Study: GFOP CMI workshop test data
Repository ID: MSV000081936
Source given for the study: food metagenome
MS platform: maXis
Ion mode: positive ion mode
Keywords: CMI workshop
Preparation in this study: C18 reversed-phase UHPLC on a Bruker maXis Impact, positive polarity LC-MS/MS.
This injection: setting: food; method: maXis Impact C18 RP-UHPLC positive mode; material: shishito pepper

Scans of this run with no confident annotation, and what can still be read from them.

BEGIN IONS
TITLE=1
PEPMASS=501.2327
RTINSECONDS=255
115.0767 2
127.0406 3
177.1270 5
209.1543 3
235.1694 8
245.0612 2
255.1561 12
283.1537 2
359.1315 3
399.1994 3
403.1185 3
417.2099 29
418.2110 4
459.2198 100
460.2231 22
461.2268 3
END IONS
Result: Ion formula C24H37O11+; adduct and structure open. A better scan would help confirm this.

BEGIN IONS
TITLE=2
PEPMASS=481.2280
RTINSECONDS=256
69.0720 6
83.0863 71 C6H11+
84.0892 5
85.0290 13 C4H5O2+
87.0096 4
97.0287 10 C5H5O2+
97.0663 29
98.0674 3
99.0456 4
101.0961 87 C6H13O+
102.1012 6
105.0197 12
107.0870 3
109.0287 12 C6H5O2+
115.0754 100 C6H11O2+
116.0794 7
127.0394 48 C6H7O3+
128.0429 4
129.0181 3
133.0855 34 C6H13O3+
145.0478 16
145.1010 5 C11H13+
147.0318 3
159.0293 15 C6H7O5+
159.1148 5
189.0374 5
197.1560 5
215.1637 16 C12H23O3+
217.1597 5 C15H21O+
219.1758 4
231.0490 8
233.1572 4
235.1723 4
393.1868 6
435.1992 18
479.1861 22
END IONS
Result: Ion C21H37O12+, likely [M+H]+ of C21H36O12; structure open. Confidence 0.73.

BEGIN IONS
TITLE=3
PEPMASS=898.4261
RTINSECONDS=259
198.1235 4 C9H16N3O2+
226.1187 33 C10H16N3O3+
227.1219 4
243.1448 4 C10H19N4O3+
315.1458 7 C16H19N4O3+
356.1919 5
357.1595 38 C23H21N2O2+
358.1625 6
374.1870 4
446.1884 6
465.2059 4
485.2181 4
497.2483 4
515.2457 9 C33H31N4O2+
516.2431 4
542.2710 9
543.2408 19 C34H31N4O3+
544.2425 7
560.2669 7
574.2473 4
671.2967 23 C38H43N2O9+
672.3017 7
673.3105 9
712.3445 4 C37H50N3O11+
742.3353 13
743.3357 5
771.3645 4 C47H51N2O8+
782.3312 4 C43H48N3O11+
799.3587 23
800.3603 10
801.3610 4
870.4307 20 C47H60N5O11+ (loss of CO)
871.4353 11
881.4006 9 C48H57N4O12+ (loss of NH3)
882.3972 6
898.4261 100 C48H60N5O12+ precursor
END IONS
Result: Best ion formula, uncertain: C48H60N5O12+. This ion alone may not settle the call. Confidence 0.50.
